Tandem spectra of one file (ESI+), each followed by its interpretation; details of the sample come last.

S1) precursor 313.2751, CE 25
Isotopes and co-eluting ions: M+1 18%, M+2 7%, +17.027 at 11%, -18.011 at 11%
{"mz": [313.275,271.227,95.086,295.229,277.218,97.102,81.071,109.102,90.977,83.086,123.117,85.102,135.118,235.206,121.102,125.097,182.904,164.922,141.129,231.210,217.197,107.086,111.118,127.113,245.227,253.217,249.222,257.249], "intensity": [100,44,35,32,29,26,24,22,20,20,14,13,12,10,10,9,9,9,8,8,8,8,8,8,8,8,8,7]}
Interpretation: Composition C19H37O3+; not identified further. Confidence 0.99. Eluted at 254 s.
Fragment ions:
81.071 C6H9+
83.086 C6H11+
85.102 C6H13+
95.086 C7H11+
97.102 C7H13+
107.086 C8H11+
109.102 C8H13+
111.118 C8H15+
121.102 C9H13+
123.117 C9H15+
125.097 C8H13O+
127.113 C8H15O+
135.118 C10H15+
141.129 C9H17O+
217.197 C16H25+ loss of C3H12O3
257.249 C16H33O2+ loss of C3H4O
313.275 C19H37O3+ (precursor)

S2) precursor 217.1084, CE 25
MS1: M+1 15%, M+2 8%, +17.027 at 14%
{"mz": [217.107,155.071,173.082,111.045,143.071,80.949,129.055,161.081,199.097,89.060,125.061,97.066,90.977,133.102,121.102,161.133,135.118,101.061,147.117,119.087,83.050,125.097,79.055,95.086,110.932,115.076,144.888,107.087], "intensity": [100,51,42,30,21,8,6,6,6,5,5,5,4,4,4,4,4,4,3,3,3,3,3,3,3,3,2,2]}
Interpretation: Fragments with one fitting formula: 125.097 C8H13O+, 125.061 C7H9O2+, 111.045 C6H7O2+, 101.061 C5H9O2+, 97.066 C6H9O+, 95.086 C7H11+, 89.060 C4H9O2+, 83.050 C5H7O+, 79.055 C6H7+. No confident formula. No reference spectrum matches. Eluted at 252 s.

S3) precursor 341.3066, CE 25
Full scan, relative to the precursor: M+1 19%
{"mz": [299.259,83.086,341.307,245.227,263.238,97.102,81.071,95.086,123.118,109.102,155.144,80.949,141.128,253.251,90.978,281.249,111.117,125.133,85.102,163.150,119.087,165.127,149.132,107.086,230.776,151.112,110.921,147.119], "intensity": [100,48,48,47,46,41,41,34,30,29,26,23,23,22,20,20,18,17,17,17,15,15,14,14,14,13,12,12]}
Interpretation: Ion C21H41O3+, likely [M+H]+ of C21H40O3; structure open. Confidence 0.82. Eluted at 257 s.
Fragment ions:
81.071 C6H9+
83.086 C6H11+
85.102 C6H13+
95.086 C7H11+
97.102 C7H13+
107.086 C8H11+
109.102 C8H13+
111.117 C8H15+
119.087 C9H11+
123.118 C9H15+
125.133 C9H17+
141.128 C9H17O+
147.119 C11H15+
155.144 C10H19O+
163.150 C12H19+
263.238 C18H31O+ loss of C3H10O2
281.249 C18H33O2+ loss of C3H8O
341.307 C21H41O3+ (precursor)

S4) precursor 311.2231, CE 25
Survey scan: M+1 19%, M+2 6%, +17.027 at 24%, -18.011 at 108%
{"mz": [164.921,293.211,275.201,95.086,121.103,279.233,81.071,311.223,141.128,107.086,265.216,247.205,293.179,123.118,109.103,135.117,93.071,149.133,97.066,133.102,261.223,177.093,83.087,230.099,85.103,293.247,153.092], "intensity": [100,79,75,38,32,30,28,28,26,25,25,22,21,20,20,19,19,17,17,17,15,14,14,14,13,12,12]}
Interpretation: Composition C18H31O4+; not identified further. Eluted at 253 s.

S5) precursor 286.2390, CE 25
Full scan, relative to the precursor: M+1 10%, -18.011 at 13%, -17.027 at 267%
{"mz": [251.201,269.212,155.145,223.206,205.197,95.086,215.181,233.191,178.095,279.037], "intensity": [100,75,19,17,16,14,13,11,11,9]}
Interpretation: Ion C16H32NO3+, likely [M+NH4]+ of C16H28O3; structure open. Eluted at 254 s.

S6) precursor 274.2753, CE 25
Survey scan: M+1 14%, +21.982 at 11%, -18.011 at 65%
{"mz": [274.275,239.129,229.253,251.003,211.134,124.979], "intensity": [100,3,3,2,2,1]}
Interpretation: Tentative composition C16H36NO2+. Eluted at 253 s.

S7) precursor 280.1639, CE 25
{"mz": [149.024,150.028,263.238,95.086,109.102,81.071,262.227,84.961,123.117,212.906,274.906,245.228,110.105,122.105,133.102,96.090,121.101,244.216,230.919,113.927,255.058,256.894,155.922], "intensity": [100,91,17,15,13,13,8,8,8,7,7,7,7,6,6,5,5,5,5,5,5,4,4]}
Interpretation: [M+H]+ of C16H22O4; a weak lead is Butyl isobutyl phthalate, CCCCOC(=O)c1ccccc1C(=O)OCC(C)C or something close to it. Class: Benzene and substituted derivatives. What was isolated is the M+1 isotope of that ion. Confidence 0.50. The spectrum may be mixed. Eluted at 253 s.

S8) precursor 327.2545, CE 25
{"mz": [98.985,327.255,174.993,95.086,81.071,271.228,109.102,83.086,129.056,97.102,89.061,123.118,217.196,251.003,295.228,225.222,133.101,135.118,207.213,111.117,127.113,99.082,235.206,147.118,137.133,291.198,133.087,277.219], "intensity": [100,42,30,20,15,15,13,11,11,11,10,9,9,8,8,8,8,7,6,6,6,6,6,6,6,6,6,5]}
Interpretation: Composition C19H35O4+; not identified further. A better scan would help confirm this. The spectrum may be mixed. Eluted at 255 s.

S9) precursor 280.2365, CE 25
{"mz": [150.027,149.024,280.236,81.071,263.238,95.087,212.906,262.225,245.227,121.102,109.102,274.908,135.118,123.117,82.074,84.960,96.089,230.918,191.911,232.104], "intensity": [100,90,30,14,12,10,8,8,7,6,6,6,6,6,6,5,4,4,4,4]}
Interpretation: Composition C18H31O2+; not identified further. What was isolated is the M+1 isotope of that ion. The spectrum may be mixed. Eluted at 256 s.

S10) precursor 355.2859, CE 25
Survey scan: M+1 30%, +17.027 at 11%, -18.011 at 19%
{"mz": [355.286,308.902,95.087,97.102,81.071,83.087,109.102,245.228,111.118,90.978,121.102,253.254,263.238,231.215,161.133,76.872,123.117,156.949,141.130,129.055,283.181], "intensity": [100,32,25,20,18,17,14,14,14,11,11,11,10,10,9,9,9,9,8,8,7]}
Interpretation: Composition C21H39O4+; not identified further. Confidence 0.99. Eluted at 256 s.
Fragment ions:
81.071 C6H9+
83.087 C6H11+
95.087 C7H11+
97.102 C7H13+
109.102 C8H13+
111.118 C8H15+
121.102 C9H13+
123.117 C9H15+
129.055 C6H9O3+
161.133 C12H17+
245.228 C18H29+
253.254 C17H33O+
263.238 C18H31O+ loss of C3H8O3
355.286 C21H39O4+ (precursor)

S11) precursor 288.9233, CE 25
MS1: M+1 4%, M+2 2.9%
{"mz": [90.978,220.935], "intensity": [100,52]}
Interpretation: Reads as inorganic or metal-containing ion. Confidence 0.65. Eluted at 252 s.

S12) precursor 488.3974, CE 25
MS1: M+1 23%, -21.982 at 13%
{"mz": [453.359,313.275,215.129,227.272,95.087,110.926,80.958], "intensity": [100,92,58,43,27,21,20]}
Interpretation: Composition C27H54NO6+; not identified further. Eluted at 254 s.

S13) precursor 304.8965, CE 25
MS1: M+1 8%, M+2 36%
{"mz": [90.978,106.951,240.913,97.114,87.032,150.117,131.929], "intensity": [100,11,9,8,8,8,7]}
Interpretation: Reads as inorganic or metal-containing ion. A better scan would help confirm this. Confidence 0.78. Eluted at 253 s.

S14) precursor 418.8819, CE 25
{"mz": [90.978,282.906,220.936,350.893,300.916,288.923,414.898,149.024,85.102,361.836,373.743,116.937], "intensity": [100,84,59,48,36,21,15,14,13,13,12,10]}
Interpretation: Reads as inorganic or metal-containing ion. Confidence 0.80. The spectrum may be mixed. Eluted at 252 s.

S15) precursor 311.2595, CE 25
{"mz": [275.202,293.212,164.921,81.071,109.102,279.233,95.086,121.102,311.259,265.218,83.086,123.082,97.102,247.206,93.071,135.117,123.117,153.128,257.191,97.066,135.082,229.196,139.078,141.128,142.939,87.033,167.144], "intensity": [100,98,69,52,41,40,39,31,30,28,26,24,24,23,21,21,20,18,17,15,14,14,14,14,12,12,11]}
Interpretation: Tentative composition C19H35O3+. This spectrum alone may not be enough to confirm it. The spectrum may be mixed. Eluted at 252 s.

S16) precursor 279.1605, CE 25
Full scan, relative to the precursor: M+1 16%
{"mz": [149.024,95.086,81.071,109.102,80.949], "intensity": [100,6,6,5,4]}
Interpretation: Ion C16H23O4+, likely [M+H]+ of C16H22O4; structure open. Confidence 0.96. Eluted at 252 s.
Fragment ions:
81.071 C6H9+
95.086 C7H11+
109.102 C8H13+
149.024 C8H5O3+
Candidates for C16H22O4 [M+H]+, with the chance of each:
Dibutyl phthalate, CCCCOC(=O)c1ccccc1C(=O)OCCCC, p=0.30
Diisobutyl phthalate, CC(C)COC(=O)c1ccccc1C(=O)OCC(C)C, p=0.07
MEHP, CCCCC(CC)COC(=O)c1ccccc1C(=O)O, p=0.05
not listed, p=0.58

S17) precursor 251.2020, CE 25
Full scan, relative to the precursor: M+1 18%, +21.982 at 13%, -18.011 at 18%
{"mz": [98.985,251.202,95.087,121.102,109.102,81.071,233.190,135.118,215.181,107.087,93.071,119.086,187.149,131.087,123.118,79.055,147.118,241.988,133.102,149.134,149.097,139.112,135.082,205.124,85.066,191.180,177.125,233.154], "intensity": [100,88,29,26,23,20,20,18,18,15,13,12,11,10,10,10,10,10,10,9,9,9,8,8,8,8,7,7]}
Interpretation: Composition C16H27O2+; not identified further. Confidence 1.00. Eluted at 257 s.
Fragment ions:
79.055 C6H7+
81.071 C6H9+
85.066 C5H9O+
93.071 C7H9+
95.087 C7H11+
107.087 C8H11+
109.102 C8H13+
119.086 C9H11+
121.102 C9H13+
123.118 C9H15+
131.087 C10H11+
133.102 C10H13+
135.082 C9H11O+
135.118 C10H15+
139.112 C9H15O+
147.118 C11H15+
149.097 C10H13O+
149.134 C11H17+
187.149 C14H19+ loss of C2H8O2
191.180 C14H23+ loss of C2H4O2
215.181 C16H23+ loss of 2 H2O
251.202 C16H27O2+ (precursor)

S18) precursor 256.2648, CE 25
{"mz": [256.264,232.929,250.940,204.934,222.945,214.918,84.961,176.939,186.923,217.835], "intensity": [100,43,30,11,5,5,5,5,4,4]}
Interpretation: Reads as inorganic or metal-containing ion. Confidence 0.80. The spectrum may be mixed. Eluted at 252 s.

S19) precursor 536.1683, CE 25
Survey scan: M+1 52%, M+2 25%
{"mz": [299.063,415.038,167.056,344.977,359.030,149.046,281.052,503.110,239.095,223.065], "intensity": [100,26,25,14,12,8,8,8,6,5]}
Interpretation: Reads as siloxane background ion. Confidence 0.95. Eluted at 255 s.

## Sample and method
Species: Mus musculus
Acquired on: Thermo Q Exactive Plus Orbitrap
Sample metadata: time: 16 weeks; treatment: normal diet; material: liver; genotype: LBP overexpression knock-in (LBP KI/KI); method: positive mode, reversed phase C18; chromatography: Reversed phase; ACQUITY UPLC CSH C18 (100 x 2.1mm,1.7um)
Title: Lipidomics study on the effect of LBP protein on hepatic lipid composition in mice
